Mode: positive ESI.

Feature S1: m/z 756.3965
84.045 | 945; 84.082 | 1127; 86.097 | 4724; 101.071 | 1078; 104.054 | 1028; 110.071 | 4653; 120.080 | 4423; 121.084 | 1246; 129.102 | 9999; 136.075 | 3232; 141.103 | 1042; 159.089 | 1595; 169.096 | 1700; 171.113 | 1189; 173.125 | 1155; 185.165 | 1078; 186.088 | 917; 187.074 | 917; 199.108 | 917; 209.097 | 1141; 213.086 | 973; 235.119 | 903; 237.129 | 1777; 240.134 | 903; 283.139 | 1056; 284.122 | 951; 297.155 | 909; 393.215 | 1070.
Small ions: 171.113 C8H15N2O2+, 141.103 C7H13N2O+, 136.075 C8H10NO+, 120.080 C8H10N+, 110.071 C5H8N3+, 101.071 C4H9N2O+, 86.097 C5H12N+. Often a marker: 136.075 (tyrosine immonium), 120.080 (phenylalanine immonium), 110.071 (histidine immonium); isomers are possible. No confident formula. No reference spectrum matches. Retention 5.0 min.

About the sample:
Organism: Homo sapiens
MS platform: impact
Material: intestinal biopsy
Clinical group: inflammatory bowel disease
MassIVE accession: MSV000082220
